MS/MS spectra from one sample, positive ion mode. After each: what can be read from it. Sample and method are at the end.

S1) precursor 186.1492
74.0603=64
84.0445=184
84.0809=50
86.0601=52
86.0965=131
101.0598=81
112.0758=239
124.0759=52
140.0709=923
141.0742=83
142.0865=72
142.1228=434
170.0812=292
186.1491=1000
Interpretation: Composition C10H20NO2+; not identified further. RT 0.4 min.

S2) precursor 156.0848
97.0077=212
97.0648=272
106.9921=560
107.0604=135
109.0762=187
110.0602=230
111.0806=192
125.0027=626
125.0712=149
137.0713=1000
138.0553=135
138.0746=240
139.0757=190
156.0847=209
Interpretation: C7H11N2O2+; most likely C7H10N2O2 as [M+H]+. No structure assigned. What was isolated is the M+1 isotope of that ion. RT 0.5 min.

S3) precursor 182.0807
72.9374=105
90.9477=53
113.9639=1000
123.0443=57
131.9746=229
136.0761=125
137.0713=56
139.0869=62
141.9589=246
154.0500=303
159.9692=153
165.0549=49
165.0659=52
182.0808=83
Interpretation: Ion formula probably C9H12NO3+. This scan alone may not settle the call. Much of the strong signal is not assigned to this ion. RT 0.6 min.

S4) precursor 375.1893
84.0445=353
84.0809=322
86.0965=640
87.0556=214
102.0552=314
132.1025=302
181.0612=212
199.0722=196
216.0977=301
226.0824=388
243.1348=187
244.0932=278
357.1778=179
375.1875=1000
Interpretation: Tentatively Asn-Glu-Ile, CCC(C)C(NC(=O)C(CCC(=O)O)NC(=O)C(N)CC(N)=O)C(=O)O or a related isomer (C15H26N4O7, [M+H]+). RT 0.8 min.
Candidates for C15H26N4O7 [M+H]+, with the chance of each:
Asn-Glu-Ile, CCC(C)C(NC(=O)C(CCC(=O)O)NC(=O)C(N)CC(N)=O)C(=O)O (0.34)
Asn-Glu-Leu, CC(C)CC(NC(=O)C(CCC(=O)O)NC(=O)C(N)CC(N)=O)C(=O)O (0.03)
other (0.63)
Fragment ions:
m/z 375.1875 C15H27N4O7+ (precursor)
m/z 357.1778 C15H25N4O6+ (loss of H2O)
m/z 244.0932 C9H14N3O5+
m/z 243.1348 C11H19N2O4+
m/z 226.0824 C9H12N3O4+
m/z 216.0977 C8H14N3O4+
m/z 199.0722 C8H11N2O4+
m/z 181.0612 C8H9N2O3+
m/z 132.1025 C6H14NO2+
m/z 102.0552 C4H8NO2+
m/z 87.0556 C3H7N2O+
m/z 86.0965 C5H12N+
m/z 84.0809 C5H10N+
m/z 84.0445 C4H6NO+

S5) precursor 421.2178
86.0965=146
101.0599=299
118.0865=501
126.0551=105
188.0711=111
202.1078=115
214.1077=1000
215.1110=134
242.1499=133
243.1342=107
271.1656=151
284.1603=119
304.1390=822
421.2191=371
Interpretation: Low-mass fragments fit 126.0551 C6H8NO2+, 118.0865 C5H12NO2+, 101.0599 C5H9O2+, 86.0965 C5H12N+. Formula: undetermined. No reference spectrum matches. RT 1.0 min.

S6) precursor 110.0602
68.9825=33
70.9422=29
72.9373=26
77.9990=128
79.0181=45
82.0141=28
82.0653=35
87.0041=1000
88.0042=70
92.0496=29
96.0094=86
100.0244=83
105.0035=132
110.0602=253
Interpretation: Ion formula probably C6H8NO+. This scan alone may not settle the call. Much of the strong signal is not assigned to this ion. RT 1.7 min.

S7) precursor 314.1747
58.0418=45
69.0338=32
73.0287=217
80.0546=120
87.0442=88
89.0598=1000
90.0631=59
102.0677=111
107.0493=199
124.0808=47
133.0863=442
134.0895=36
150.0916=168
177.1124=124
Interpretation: Ion formula probably C19H24NO3+. RT 2.8 min.
Fragment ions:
m/z 150.0916 C9H12NO+
m/z 107.0493 C7H7O+
m/z 87.0442 C4H7O2+
m/z 73.0287 C3H5O2+

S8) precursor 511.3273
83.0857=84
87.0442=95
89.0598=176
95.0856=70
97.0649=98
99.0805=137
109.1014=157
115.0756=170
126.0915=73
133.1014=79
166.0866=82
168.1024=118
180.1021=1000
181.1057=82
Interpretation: Low-mass fragments fit 168.1024 C9H14NO2+, 166.0866 C9H12NO2+, 133.1014 C10H13+, 126.0915 C7H12NO+, 115.0756 C6H11O2+, 109.1014 C8H13+, 99.0805 C6H11O+, 97.0649 C6H9O+, 95.0856 C7H11+, 89.0598 C4H9O2+, 87.0442 C4H7O2+, 83.0857 C6H11+. Commonly read as 89.0598 (polyethylene glycol unit), though other structures fit. Formula: undetermined. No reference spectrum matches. RT 3.3 min.

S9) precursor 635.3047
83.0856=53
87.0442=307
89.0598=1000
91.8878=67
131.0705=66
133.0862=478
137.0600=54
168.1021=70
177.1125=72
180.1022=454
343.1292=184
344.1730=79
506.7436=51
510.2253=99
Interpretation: Ion formula probably C34H43N4O8+. RT 3.4 min.
Fragment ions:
m/z 510.2253 C27H32N3O7+
m/z 343.1292 C18H19N2O5+
m/z 180.1022 C10H14NO2+
m/z 168.1021 C9H14NO2+
m/z 137.0600 C8H9O2+
m/z 131.0705 C6H11O3+
m/z 87.0442 C4H7O2+
m/z 83.0856 C6H11+

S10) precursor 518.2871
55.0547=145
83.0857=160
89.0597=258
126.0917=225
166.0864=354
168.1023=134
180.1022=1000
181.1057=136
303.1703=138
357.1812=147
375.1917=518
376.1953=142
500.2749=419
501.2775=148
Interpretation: Low-mass fragments fit 168.1023 C9H14NO2+, 126.0917 C7H12NO+, 89.0597 C4H9O2+, 83.0857 C6H11+, 55.0547 C4H7+. Commonly read as 89.0597 (polyethylene glycol unit), though other structures fit. Formula candidates: C27H40N3O7+ 0.41. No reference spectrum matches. RT 3.4 min.

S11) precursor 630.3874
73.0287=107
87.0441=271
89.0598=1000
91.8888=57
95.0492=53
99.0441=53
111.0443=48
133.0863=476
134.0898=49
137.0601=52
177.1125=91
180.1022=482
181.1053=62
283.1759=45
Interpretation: Low-mass fragments fit 137.0601 C8H9O2+, 133.0863 C6H13O3+, 99.0441 C5H7O2+, 95.0492 C6H7O+, 89.0598 C4H9O2+, 87.0441 C4H7O2+, 73.0287 C3H5O2+. Commonly read as 133.0863 (polyethylene glycol unit), 89.0598 (polyethylene glycol unit), though other structures fit. Formula candidates: C32H56NO11+ 0.11. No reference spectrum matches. RT 3.4 min.

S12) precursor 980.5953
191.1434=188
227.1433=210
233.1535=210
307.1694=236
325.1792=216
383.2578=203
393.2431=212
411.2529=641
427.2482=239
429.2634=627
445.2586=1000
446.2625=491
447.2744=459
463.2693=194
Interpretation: Formula: undetermined. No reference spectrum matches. RT 3.4 min.

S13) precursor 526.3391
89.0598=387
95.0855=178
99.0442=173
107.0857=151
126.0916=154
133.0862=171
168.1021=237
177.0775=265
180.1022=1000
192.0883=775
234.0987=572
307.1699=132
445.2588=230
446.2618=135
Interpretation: Low-mass fragments fit 133.0862 C6H13O3+, 126.0916 C7H12NO+, 107.0857 C8H11+, 99.0442 C5H7O2+, 95.0855 C7H11+, 89.0598 C4H9O2+. Commonly read as 133.0862 (polyethylene glycol unit), 89.0598 (polyethylene glycol unit), though other structures fit. Formula: undetermined. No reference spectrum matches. RT 3.4 min.

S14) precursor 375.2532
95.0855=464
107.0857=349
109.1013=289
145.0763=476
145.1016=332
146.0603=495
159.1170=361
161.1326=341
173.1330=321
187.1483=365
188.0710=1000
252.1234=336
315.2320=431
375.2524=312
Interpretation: Composition C23H35O4+; not identified further. RT 3.5 min.
Candidates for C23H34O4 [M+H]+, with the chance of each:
Rostafuroxin, CC12CCC(O)CC1CCC1C2CCC2(C)C(O)(c3ccoc3)CCC12O (0.14)
other (0.86)
Fragment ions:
m/z 375.2524 C23H35O4+ (precursor)
m/z 315.2320 C21H31O2+ (loss of C2H4O2)
m/z 187.1483 C14H19+
m/z 173.1330 C13H17+
m/z 161.1326 C12H17+
m/z 159.1170 C12H15+
m/z 145.1016 C11H13+
m/z 109.1013 C8H13+
m/z 107.0857 C8H11+
m/z 95.0855 C7H11+

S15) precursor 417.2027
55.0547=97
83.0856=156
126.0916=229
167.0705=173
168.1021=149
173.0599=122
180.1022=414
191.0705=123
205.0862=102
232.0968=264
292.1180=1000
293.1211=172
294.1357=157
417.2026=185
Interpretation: Ion formula probably C22H29N2O6+. This scan alone may not settle the call. RT 3.6 min.
Fragment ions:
m/z 417.2026 C22H29N2O6+ (precursor)
m/z 294.1357 C18H18N2O2+•
m/z 292.1180 C15H18NO5+
m/z 232.0968 C13H14NO3+
m/z 205.0862 C12H13O3+
m/z 191.0705 C11H11O3+
m/z 180.1022 C10H14NO2+
m/z 173.0599 C11H9O2+
m/z 168.1021 C9H14NO2+
m/z 167.0705 C9H11O3+
m/z 126.0916 C7H12NO+
m/z 83.0856 C6H11+
m/z 55.0547 C4H7+

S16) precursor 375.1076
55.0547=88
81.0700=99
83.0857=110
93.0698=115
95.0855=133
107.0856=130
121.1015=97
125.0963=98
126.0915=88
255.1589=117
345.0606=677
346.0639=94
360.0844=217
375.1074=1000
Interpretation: Ion formula probably C19H19O8+. Likely class: Flavonoids. RT 3.7 min.
Candidates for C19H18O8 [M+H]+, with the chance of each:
Ternatin, COc1cc(-c2oc3c(OC)c(OC)cc(O)c3c(=O)c2OC)ccc1O (0.09)
8-Methoxycirsilineol, COc1cc(-c2cc(=O)c3c(O)c(OC)c(OC)c(OC)c3o2)ccc1O (0.03)
Calycopterin, COc1c(OC)c(O)c2c(=O)c(OC)c(-c3ccc(O)cc3)oc2c1OC (0.03)
other (0.85)
Fragment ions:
m/z 375.1074 C19H19O8+ (precursor)
m/z 360.0844 C18H16O8+•
m/z 345.0606 C17H13O8+ (loss of C2H6)
m/z 125.0963 C8H13O+
m/z 121.1015 C9H13+
m/z 107.0856 C8H11+
m/z 95.0855 C7H11+
m/z 93.0698 C7H9+
m/z 83.0857 C6H11+
m/z 81.0700 C6H9+
m/z 55.0547 C4H7+

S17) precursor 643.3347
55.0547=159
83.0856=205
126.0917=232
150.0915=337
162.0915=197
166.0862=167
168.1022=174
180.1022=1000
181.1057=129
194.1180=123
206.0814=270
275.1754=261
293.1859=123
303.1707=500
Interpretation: Low-mass fragments fit 150.0915 C9H12NO+, 126.0917 C7H12NO+, 83.0856 C6H11+, 55.0547 C4H7+. Formula: undetermined. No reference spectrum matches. RT 3.8 min.

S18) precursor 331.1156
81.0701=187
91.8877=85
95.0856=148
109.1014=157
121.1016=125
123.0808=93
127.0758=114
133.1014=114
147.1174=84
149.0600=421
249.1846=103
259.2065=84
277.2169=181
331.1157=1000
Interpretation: Ion formula probably C16H20NaO6+. RT 4.0 min.
Fragment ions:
m/z 331.1157 C16H20NaO6+ (precursor)
m/z 149.0600 C9H9O2+
m/z 147.1174 C11H15+
m/z 133.1014 C10H13+
m/z 127.0758 C7H11O2+
m/z 123.0808 C8H11O+
m/z 121.1016 C9H13+
m/z 109.1014 C8H13+
m/z 95.0856 C7H11+
m/z 81.0701 C6H9+

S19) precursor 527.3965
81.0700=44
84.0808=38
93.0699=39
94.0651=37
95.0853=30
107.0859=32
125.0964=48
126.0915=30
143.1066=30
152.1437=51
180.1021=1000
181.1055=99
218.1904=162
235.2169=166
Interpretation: Low-mass fragments fit 152.1437 C10H18N+. Formula candidates: C31H51N4O3+ 0.12. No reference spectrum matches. RT 4.1 min.

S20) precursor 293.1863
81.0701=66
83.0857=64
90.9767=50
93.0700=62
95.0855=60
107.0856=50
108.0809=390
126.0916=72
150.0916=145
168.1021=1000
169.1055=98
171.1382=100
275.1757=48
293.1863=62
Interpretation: Composition C16H25N2O3+; not identified further. This scan alone may not settle the call. RT 4.2 min.
Fragment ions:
m/z 293.1863 C16H25N2O3+ (precursor)
m/z 275.1757 C16H23N2O2+ (loss of H2O)
m/z 171.1382 C10H19O2+
m/z 168.1021 C9H14NO2+
m/z 150.0916 C9H12NO+
m/z 126.0916 C7H12NO+
m/z 108.0809 C7H10N+
m/z 107.0856 C8H11+
m/z 95.0855 C7H11+
m/z 93.0700 C7H9+
m/z 83.0857 C6H11+
m/z 81.0701 C6H9+

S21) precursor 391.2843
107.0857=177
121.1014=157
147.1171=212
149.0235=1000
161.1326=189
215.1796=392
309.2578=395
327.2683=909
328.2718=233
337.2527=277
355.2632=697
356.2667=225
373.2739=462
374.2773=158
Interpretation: [M+H]+ of C24H38O4; probably 12-Ketolithocholic acid, CC(CCC(=O)O)C1CCC2C3CCC4CC(O)CCC4(C)C3CC(=O)C12C or a near isomer. Likely class: Steroids and steroid derivatives. RT 4.5 min.
Candidates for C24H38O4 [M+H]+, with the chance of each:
12-Ketolithocholic acid, CC(CCC(=O)O)C1CCC2C3CCC4CC(O)CCC4(C)C3CC(=O)C12C (0.28)
3beta-Hydroxy-11-oxo-5beta-cholan-24-oic Acid, CC(CCC(=O)O)C1CCC2C3CCC4CC(O)CCC4(C)C3C(=O)CC12C (0.12)
3alpha,7beta-Dihydroxy-5beta-chol-22-en-24-oic Acid, CC(C=CC(=O)O)C1CCC2C3C(O)CC4CC(O)CCC4(C)C3CCC12C (0.06)
7beta-Hydroxy-12-oxo-5beta-cholan-24-oic Acid, CC(CCC(=O)O)C1CCC2C3C(O)CC4CCCCC4(C)C3CC(=O)C12C (0.05)
other (0.49)
Fragment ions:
m/z 373.2739 C24H37O3+ (loss of H2O)
m/z 355.2632 C24H35O2+ (loss of 2 H2O)
m/z 337.2527 C24H33O+ (loss of 3 H2O)
m/z 327.2683 C23H35O+ (loss of CH2O2 + H2O)
m/z 309.2578 C23H33+ (loss of CH6O4)
m/z 215.1796 C16H23+
m/z 161.1326 C12H17+
m/z 149.0235 C8H5O3+
m/z 147.1171 C11H15+
m/z 121.1014 C9H13+
m/z 107.0857 C8H11+

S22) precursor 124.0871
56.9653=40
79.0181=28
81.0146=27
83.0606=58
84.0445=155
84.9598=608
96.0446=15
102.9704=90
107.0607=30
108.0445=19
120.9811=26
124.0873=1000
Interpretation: Ion formula probably C6H10N3+. The call may need more than this one scan. RT 4.5 min.

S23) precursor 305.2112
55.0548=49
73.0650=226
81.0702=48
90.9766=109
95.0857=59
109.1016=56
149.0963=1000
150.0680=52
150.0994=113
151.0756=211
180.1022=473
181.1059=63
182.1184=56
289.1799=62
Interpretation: C19H29O3+; most likely C19H28O3 as [M+H]+. No structure assigned. This scan alone may not settle the call. RT 4.6 min.
Candidates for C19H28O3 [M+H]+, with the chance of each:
Cc1cc(C)c2c(c1C)OC(C)(CCCC(C)C(=O)O)CC2 (in silico) (0.14)
other (0.86)
Fragment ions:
m/z 289.1799 C18H25O3+ (loss of CH4)
m/z 151.0756 C9H11O2+
m/z 149.0963 C10H13O+
m/z 109.1016 C8H13+
m/z 95.0857 C7H11+
m/z 81.0702 C6H9+
m/z 73.0650 C4H9O+
m/z 55.0548 C4H7+

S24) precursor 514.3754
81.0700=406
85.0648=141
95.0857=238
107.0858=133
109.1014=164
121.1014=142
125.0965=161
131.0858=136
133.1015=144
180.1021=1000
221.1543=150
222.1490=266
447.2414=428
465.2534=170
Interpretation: Low-mass fragments fit 133.1015 C10H13+, 131.0858 C10H11+, 125.0965 C8H13O+, 121.1014 C9H13+, 109.1014 C8H13+, 107.0858 C8H11+, 95.0857 C7H11+, 85.0648 C5H9O+, 81.0700 C6H9+. Formula: undetermined. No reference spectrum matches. RT 4.7 min.

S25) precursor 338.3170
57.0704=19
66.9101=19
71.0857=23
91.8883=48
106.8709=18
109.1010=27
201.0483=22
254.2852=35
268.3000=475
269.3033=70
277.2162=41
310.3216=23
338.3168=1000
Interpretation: Formula candidates: C20H40N3O+ 0.71. If right, neutral C20H39N3O, [M+H]+. Under C20H40N3O+: fragments: 310.3216 C19H40N3+, 268.3000 C18H38N+, 254.2852 C17H36N+, 109.1010 C8H13+, 71.0857 C5H11+, 57.0704 C4H9+. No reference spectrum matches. RT 5.6 min.

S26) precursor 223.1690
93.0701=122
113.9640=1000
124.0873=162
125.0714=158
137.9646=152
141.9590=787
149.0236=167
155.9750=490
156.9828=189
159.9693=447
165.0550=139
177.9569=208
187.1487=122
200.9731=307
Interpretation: Ion formula probably C14H23O2+. Much of the strong signal is not assigned to this ion. RT 5.8 min.

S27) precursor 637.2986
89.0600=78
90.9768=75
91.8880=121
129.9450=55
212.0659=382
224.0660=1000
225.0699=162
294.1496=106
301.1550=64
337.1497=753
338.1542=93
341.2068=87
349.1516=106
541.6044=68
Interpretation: Low-mass fragments fit 89.0600 C4H9O2+. Formula: undetermined. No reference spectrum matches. RT 5.8 min.

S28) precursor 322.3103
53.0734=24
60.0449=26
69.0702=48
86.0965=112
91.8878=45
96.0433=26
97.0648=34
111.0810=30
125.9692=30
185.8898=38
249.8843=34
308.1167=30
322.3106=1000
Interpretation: Ion formula probably C21H40NO+. RT 7.4 min.
Fragment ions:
m/z 322.3106 C21H40NO+ (precursor)
m/z 111.0810 C7H11O+
m/z 97.0648 C6H9O+
m/z 86.0965 C5H12N+
m/z 69.0702 C5H9+
m/z 60.0449 C2H6NO+

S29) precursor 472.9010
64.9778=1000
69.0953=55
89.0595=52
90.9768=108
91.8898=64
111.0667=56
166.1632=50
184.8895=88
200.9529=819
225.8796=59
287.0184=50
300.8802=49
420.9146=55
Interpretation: Low-mass fragments fit 111.0667 C4H7N4+, 89.0595 C4H9O2+. Formula: undetermined. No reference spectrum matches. RT 8.3 min.

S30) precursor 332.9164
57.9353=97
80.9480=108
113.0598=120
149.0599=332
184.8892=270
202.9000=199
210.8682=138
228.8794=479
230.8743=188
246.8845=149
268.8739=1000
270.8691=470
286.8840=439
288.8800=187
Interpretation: Reads as inorganic or metal-containing ion. RT 8.3 min.
